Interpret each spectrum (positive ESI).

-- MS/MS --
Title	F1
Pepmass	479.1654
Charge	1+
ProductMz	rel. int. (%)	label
75.9900	2
85.0285	3
88.9526	2
134.0600	100	C8H8NO+
135.0635	14
149.0600	2
151.0862	3
174.1078	2
195.0916	64	C13H11N2+
196.0948	3
203.9310	2
207.0913	9	C14H11N2+
285.1227	92	C16H17N2O3+
286.1259	13
303.1333	14	C16H19N2O4+
479.1677	47	C22H27N2O10+ precursor
Annotation: Best ion formula, uncertain: C22H27N2O10+. Confidence 0.66. Eluted at 1.1 min.
Chance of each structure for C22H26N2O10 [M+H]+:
- O=C(O)C1OC(OC(CC(O)C(O)CO)c2nccc3c2[nH]c2ccccc23)C(O)C(O)C1O (in silico): 0.09
- O=C(O)C1OC(OC(CC(O)c2nccc3c2[nH]c2ccccc23)C(O)CO)C(O)C(O)C1O (in silico): 0.04
- other: 0.87

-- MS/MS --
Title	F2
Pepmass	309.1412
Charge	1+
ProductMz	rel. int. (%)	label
85.0284	2	C4H5O2+
86.0600	14	C4H8NO+
93.0701	2	C7H9+
113.9637	2
123.0528	5	C4H8N2NaO+
130.0498	5	C5H8NO3+
134.0599	13	C8H8NO+
137.0594	2	C8H9O2+
151.0478	5	C5H8N2NaO2+
152.0315	10	C5H7NNaO3+
169.0582	6	C5H10N2NaO3+
181.0835	9	C8H14NaO3+
193.9897	8
197.9845	2
198.0553	4
204.0685	6
205.9899	2
216.0668	2
217.0058	5
264.1207	5	C12H19NNaO4+ (loss of CH3NO)
292.1146	20	C13H19NNaO5+ (loss of NH3)
309.1413	100	C13H22N2NaO5+ precursor
Annotation: Best ion formula, uncertain: C13H22N2NaO5+. Confidence 0.58. Eluted at 1.2 min.

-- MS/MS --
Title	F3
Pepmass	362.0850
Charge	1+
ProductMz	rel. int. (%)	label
85.0284	8	C4H5O2+
86.0965	17	C5H12N+
88.0395	5	C3H6NO2+
93.0699	7	C7H9+
102.0916	6	C5H12NO+
114.0664	8
116.0703	35	C5H10NO2+
123.0440	7	C7H7O2+
126.0549	8	C6H8NO2+
144.0809	7	C10H10N+
151.0751	22	C9H11O2+
167.1065	7	C10H15O2+
169.0493	9	C8H9O4+
169.0855	7	C9H13O3+
171.0768	15
186.0531	100	C9H9NNaO2+
199.0218	30	C6H8NaO6+
200.1291	7
230.1288	5
307.1636	8
329.2414	5
362.0846	36	C15H17NNaO8+ precursor
Annotation: Best ion formula, uncertain: C15H17NNaO8+. This scan alone may not settle the call. Confidence 0.72. Eluted at 1.2 min.

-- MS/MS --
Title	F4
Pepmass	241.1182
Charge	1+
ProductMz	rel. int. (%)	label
59.0495	30	C3H7O+
67.0547	35	C5H7+ (piece *C=CC=CC)
84.0444	49	C4H6NO+
84.0808	100	C5H10N+
86.0964	29	C5H12N+
93.0699	32	C7H9+
95.0492	56	C6H7O+ (piece *C(=O)C=CC=CC)
103.0753	75	C5H11O2+
109.0647	41	C7H9O+
109.0760	29	C6H9N2+
112.0756	32	C6H10NO+ (piece *NC(=O)C=CC=CC)
130.0501	100	C5H8NO3+ (piece *C(CCC(N)=O)C(=O)O)
138.0910	42	C8H12NO+
163.0756	34	C10H11O2+ (loss of CH6N2O2)
177.0890	47
177.1026	36	C10H13N2O+ (loss of CH2O2 + H2O)
181.0850	70	C10H13O3+ (loss of CH4N2O)
192.0779	37
195.1502	29
222.0752	31
223.0958	36
223.1437	28
Annotation: [M+H]+ of C11H16N2O4, probably CC=CC=CC(=O)NC(CCC(N)=O)C(=O)O. Likely class: Carboxylic acids and derivatives. Confidence 0.72. Eluted at 1.2 min.
Chance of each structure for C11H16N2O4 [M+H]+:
- CC=CC=CC(=O)NC(CCC(N)=O)C(=O)O: 0.72
- [(2S)-2,5-diamino-5-oxopentanoyl] (2E,4E)-hexa-2,4-dienoate, CC=CC=CC(=O)OC(=O)C(N)CCC(N)=O: 0.04
- other: 0.24

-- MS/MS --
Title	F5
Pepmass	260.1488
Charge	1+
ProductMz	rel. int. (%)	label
61.0401	12
84.0444	27	C4H6NO+
84.0808	28	C5H10N+
86.0965	57	C5H12N+
107.0490	14	C7H7O+
112.0756	76	C6H10NO+
125.0709	34
126.0913	28	C7H12NO+
128.1070	38	C7H14NO+
130.0502	18	C5H8NO3+
132.1021	18	C6H14NO2+
146.0598	13	C9H8NO+
151.0757	20	C9H11O2+
153.1017	28
161.0961	16	C11H13O+ (loss of CH9NO4)
172.0427	12
195.1130	13
197.1284	100
207.1017	15	C12H15O3+ (loss of 2 H2O + NH3)
214.1442	16	C11H20NO3+ (loss of CH2O2)
242.1387	14	C12H20NO4+ (loss of H2O)
260.1486	24	C12H22NO5+ precursor
Annotation: Ion C12H22NO5+, likely [M+H]+ of C12H21NO5; structure open. This scan alone may not settle the call. Confidence 0.75. Eluted at 1.1 min.

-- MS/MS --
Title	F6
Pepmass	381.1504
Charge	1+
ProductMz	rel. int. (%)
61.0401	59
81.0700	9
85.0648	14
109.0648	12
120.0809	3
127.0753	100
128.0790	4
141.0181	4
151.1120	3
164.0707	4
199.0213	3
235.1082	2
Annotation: Tentative formulas, best first: C14H25N2O10+ (88% of fragment height); C15H29N2O5S2+ (94% of fragment height). The first would be C14H24N2O10 as [M+H]+. If C14H25N2O10+: fragments: 164.0707 C9H10NO2+, 127.0753 C7H11O2+, 109.0648 C7H9O+, 85.0648 C5H9O+, 81.0700 C6H9+. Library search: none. Eluted at 1.1 min.

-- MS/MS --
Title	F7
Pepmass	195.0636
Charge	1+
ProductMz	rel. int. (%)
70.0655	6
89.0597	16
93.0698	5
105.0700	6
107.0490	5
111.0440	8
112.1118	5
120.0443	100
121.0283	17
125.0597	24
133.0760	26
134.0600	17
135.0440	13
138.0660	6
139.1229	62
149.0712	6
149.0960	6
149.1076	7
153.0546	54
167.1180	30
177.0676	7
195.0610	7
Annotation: Best ion formula, uncertain: C8H12NaO4+. The call may need more than this one scan. Much of the strong signal is not assigned to this ion. Eluted at 1.1 min.

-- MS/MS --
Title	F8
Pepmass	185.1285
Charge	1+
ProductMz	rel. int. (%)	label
84.9598	30
85.0285	8	C4H5O2+
93.0698	5	C7H9+ (loss of C2H8N2O2)
97.0648	6	C6H9O+ (loss of C3H8N2O)
98.0600	9	C5H8NO+ (loss of C4H9NO)
100.0757	6	C5H10NO+ (loss of C4H7NO)
102.9703	7
107.0855	9	C8H11+ (loss of CH6N2O2)
111.0440	9	C6H7O2+ (loss of C3H10N2)
121.0646	7	C8H9O+ (loss of CH8N2O)
121.1011	6
125.0962	9	C8H13O+ (loss of CH4N2O)
125.1073	26	C7H13N2+ (loss of C2H4O2)
126.0913	100	C7H12NO+ (loss of C2H5NO)
135.0075	7
138.1276	7
143.1179	12	C7H15N2O+ (loss of C2H2O)
144.0480	5
149.0961	6
163.0025	12
167.1061	6
185.1284	18	C9H17N2O2+ precursor
Annotation: Ion C9H17N2O2+, likely [M+H]+ of C9H16N2O2; structure open. Confidence 0.74. Eluted at 1.1 min.
Chance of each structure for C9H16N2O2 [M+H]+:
- N-[3-(2-oxopyrrolidin-1-yl)propyl]acetamide, CC(=O)NCCCN1CCCC1=O: 0.41
- other: 0.59

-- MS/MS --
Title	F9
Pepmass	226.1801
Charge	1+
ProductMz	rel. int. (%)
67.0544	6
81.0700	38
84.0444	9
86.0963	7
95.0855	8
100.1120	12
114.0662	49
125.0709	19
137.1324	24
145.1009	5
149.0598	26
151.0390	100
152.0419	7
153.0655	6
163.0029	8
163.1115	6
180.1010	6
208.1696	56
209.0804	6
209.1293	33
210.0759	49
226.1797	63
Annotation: Best ion formula, uncertain: C13H24NO2+. This ion alone may not settle the call. Eluted at 1.2 min.

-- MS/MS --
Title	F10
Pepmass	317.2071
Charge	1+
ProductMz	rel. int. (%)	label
58.0655	9	C3H8N+
60.0812	15	C3H10N+
81.0699	6	C6H9+
84.0806	6	C5H10N+
85.0285	40	C4H5O2+
86.0965	33	C5H12N+
95.0854	16	C7H11+
100.0391	24	C4H6NO2+
107.0490	5	C7H7O+
123.0802	10	C8H11O+
125.0596	15	C7H9O2+
132.1017	9	C6H14NO2+
139.0387	9	C7H7O3+
141.0549	10	C7H9O3+
156.1020	100	C8H14NO2+
159.0767	5	C6H11N2O3+
174.1127	16	C8H16NO3+
187.0719	9	C7H11N2O4+
214.1440	26	C11H20NO3+
215.0211	7
299.1021	5
317.2074	63	C15H29N2O5+ precursor
Annotation: Ion C15H29N2O5+, likely [M+H]+ of C15H28N2O5; structure open. Confidence 0.81. Eluted at 1.1 min.

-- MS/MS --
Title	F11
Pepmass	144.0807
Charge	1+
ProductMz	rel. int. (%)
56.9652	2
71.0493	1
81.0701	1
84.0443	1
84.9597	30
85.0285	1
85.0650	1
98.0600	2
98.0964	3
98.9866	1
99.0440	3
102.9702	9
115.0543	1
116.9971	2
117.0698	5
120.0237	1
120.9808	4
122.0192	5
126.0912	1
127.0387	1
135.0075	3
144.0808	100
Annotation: Best ion formula, uncertain: C10H10N+. This scan alone may not settle the call. Eluted at 1.2 min.

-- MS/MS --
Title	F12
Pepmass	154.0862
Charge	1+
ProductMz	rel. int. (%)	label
67.0546	10	C5H7+ (loss of C3H5NO2)
72.9374	34
81.0700	42	C6H9+ (loss of C2H3NO2)
83.0492	9	C5H7O+ (loss of C3H5NO)
90.9477	13
91.0542	11	C7H7+ (loss of CH5NO2)
93.0698	17	C7H9+ (loss of CH3NO2)
107.0856	9
108.0808	32	C7H10N+ (loss of CH2O2)
109.0648	34	C7H9O+ (loss of CH3NO)
111.0441	24	C6H7O2+ (loss of C2H5N)
113.9636	59
124.0755	17	C7H10NO+ (loss of CH2O)
125.0709	9
126.0912	17	C7H12NO+ (loss of CO)
127.0752	10	C7H11O2+ (loss of HCN)
131.9742	35
135.0916	9
136.0394	16
136.0757	17	C8H10NO+ (loss of H2O)
137.0598	19	C8H9O2+ (loss of NH3)
154.0862	100	C8H12NO2+ precursor
Annotation: Best ion formula, uncertain: C8H12NO2+. Confidence 0.86. Eluted at 1.1 min.

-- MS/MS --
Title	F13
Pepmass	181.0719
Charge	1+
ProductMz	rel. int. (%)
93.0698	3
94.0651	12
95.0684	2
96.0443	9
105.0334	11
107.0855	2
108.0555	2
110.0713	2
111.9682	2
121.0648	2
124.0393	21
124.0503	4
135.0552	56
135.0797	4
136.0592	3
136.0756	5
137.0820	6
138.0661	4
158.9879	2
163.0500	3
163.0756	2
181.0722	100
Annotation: Ion formula C7H9N4O2+; adduct and structure open. Eluted at 1.1 min.

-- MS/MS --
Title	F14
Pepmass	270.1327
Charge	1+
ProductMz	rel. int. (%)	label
61.0401	9
70.0655	6	C4H8N+
84.0443	20	C4H6NO+
84.0810	11	C5H10N+
85.0285	100	C4H5O2+
87.0443	6	C4H7O2+
89.0597	17	C4H9O2+
95.0490	17	C6H7O+
95.0855	5	C7H11+
103.0389	27	C4H7O3+
109.0285	8	C6H5O2+
123.0440	13	C7H7O2+
123.0805	5	C8H11O+
127.0389	37	C6H7O3+
130.0500	46	C5H8NO3+
131.0702	12	C6H11O3+
133.0856	18	C6H13O3+
164.1070	5	C10H14NO+
207.1226	5
211.0605	20	C10H11O5+ (loss of C3H9N)
224.1393	12
270.1352	25	C13H20NO5+ precursor
Annotation: Best ion formula, uncertain: C13H20NO5+. Confidence 0.74. Eluted at 1.2 min.

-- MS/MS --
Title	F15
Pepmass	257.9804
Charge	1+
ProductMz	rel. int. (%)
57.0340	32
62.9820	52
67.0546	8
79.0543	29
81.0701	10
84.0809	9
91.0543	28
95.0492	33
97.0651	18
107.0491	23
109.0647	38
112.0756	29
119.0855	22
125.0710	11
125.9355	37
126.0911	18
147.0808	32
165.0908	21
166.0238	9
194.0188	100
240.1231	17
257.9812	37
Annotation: Low-mass fragments fit 57.0340 C3H5O+. Formula: undetermined. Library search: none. Eluted at 1.1 min.

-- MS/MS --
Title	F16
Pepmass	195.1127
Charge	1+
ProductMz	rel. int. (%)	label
70.0654	8	C4H8N+
89.0597	18
105.0699	5	C8H9+ (loss of C2H6N2O2)
107.0491	5	C7H7O+ (loss of C3H8N2O)
110.0963	7	C7H12N+ (loss of C3H3NO2)
111.0440	15	C6H7O2+ (loss of C4H8N2)
112.1122	6	C7H14N+ (loss of C3HNO2)
120.0443	100	C7H6NO+ (loss of C3H9NO)
121.0283	24	C7H5O2+ (loss of C3H10N2)
125.0596	35	C7H9O2+ (loss of C3H6N2)
133.0760	16	C8H9N2+ (loss of C2H6O2)
134.0600	13	C8H8NO+ (loss of C2H7NO)
135.0441	15	C8H7O2+ (loss of C2H8N2)
138.0658	6
139.1229	100	C8H15N2+ (loss of C2O2)
149.0712	7	C8H9N2O+ (loss of C2H6O)
149.1075	10	C9H13N2+ (loss of CH2O2)
152.0589	6
153.0546	77
167.1179	52	C9H15N2O+ (loss of CO)
177.0529	5
195.1131	58	C10H15N2O2+ precursor
Annotation: Ion C10H15N2O2+, likely [M+H]+ of C10H14N2O2; structure open. Confidence 0.74. Eluted at 1.1 min.
Chance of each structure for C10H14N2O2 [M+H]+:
- O=C1C2CCCN2C(=O)C2CCCN12: 0.11
- other: 0.89

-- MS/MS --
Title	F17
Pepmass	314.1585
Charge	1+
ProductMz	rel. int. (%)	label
60.0812	12	C3H10N+
79.0544	8	C6H7+
85.0285	100	C4H5O2+
100.0756	5	C5H10NO+
107.0493	9	C7H7O+
114.0661	3
120.0444	8	C7H6NO+
125.0597	4
132.0442	4
135.0439	10	C8H7O2+
138.0548	9	C7H8NO2+
141.0181	3
144.1019	3
149.0597	19	C9H9O2+
153.0546	10	C8H9O3+
154.0863	7	C8H12NO2+
169.1337	5
172.0965	3
209.0809	17	C11H13O4+
255.0856	10	C12H15O6+ (loss of C3H9N)
314.1592	54	C15H24NO6+ precursor
Annotation: Probably CAR 8:3;O2, C15H23NO6, as [M+H]+. Confidence 0.72. Eluted at 1.1 min.

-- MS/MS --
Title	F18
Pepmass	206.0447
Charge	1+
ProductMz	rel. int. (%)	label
74.0239	2
102.0549	34
103.0584	3
118.0650	5	C8H8N+ (loss of C2O4)
129.0547	2
132.0443	4	C8H6NO+ (loss of C2H2O3)
132.0804	2
144.0811	6
144.1019	19
145.1055	3
146.0600	37
147.0635	7
147.0914	4
159.0917	4
178.0498	100	C9H8NO3+ (loss of CO)
179.0534	4
188.0705	45
189.0741	10
206.0448	89	C10H8NO4+ precursor
Annotation: [M+H]+ of C10H7NO4, probably xanthurenic acid, O=C(O)c1cc(O)c2cccc(O)c2n1. Likely class: Quinolines and derivatives. Confidence 0.73. Eluted at 1.1 min.
Chance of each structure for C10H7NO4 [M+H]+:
- xanthurenic acid, O=C(O)c1cc(O)c2cccc(O)c2n1: 0.73
- other: 0.27

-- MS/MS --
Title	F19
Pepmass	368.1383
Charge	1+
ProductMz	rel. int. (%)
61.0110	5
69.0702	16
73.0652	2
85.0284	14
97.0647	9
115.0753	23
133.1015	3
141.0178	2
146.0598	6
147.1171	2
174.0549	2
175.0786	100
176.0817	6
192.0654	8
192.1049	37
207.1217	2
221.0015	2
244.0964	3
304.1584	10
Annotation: Low-mass fragments fit 115.0753 C6H11O2+, 97.0647 C6H9O+, 85.0284 C4H5O2+, 69.0702 C5H9+. Formula: undetermined. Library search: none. Eluted at 1.2 min.

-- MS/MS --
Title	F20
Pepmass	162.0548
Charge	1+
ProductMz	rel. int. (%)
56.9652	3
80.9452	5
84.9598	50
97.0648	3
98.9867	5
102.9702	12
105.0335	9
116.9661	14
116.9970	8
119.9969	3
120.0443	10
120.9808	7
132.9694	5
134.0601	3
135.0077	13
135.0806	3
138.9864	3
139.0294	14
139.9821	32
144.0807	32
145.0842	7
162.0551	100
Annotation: Ion formula C9H8NO2+; adduct and structure open. This scan alone may not settle the call. Much of the strong signal is not assigned to this ion. Eluted at 1.2 min.

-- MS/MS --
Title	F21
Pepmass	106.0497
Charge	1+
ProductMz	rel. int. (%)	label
56.9653	3
60.0448	100	C2H6NO+ (loss of CH2O2)
62.9902	3
69.0338	3
77.0128	3
79.0544	12
88.0393	19	C3H6NO2+ (loss of H2O)
91.0542	4
95.0490	12
106.0498	5	C3H8NO3+ precursor
Annotation: [M+H]+ of C3H7NO3, probably SERINE, NC(CO)C(=O)O. Likely class: Carboxylic acids and derivatives. Confidence 0.80. Eluted at 1.1 min.
Chance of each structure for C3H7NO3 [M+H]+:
- SERINE, NC(CO)C(=O)O: 0.80
- other: 0.20

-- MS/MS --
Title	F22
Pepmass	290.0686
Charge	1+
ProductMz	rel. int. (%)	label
60.0812	11	C3H10N+
76.0217	7	C2H6NS+
84.0810	6	C5H10N+
85.0285	29	C4H5O2+
85.0648	46	C5H9O+
86.0681	19
99.0439	5	C5H7O2+
118.0320	5	C4H8NOS+
122.0269	63	C3H8NO2S+
127.0389	100	C6H7O3+
127.0754	6	C7H11O2+
128.0787	5
129.0548	5	C6H9O3+
130.0499	9	C5H8NO3+
130.0863	7	C6H12NO2+
131.0489	11	C9H7O+
146.0271	5	C5H8NO2S+
149.0598	20	C9H9O2+
163.0755	12	C10H11O2+
164.0375	35	C5H10NO3S+
172.0424	5	C7H10NO2S+
191.0700	15	C11H11O3+ (loss of H5NO3S)
Annotation: Ion C11H16NO6S+, likely [M+H]+ of C11H15NO6S; structure open. Likely class: Carboxylic acids and derivatives. Confidence 0.82. Eluted at 1.2 min.

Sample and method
Source: Homo sapiens
Instrument: Q Exactive
Method: C18 RP-UHPLC, positive mode, Q Exactive
Material: urine
Title: IIN - Seed Urine Data
Tags: Urine, Diabetes, Human
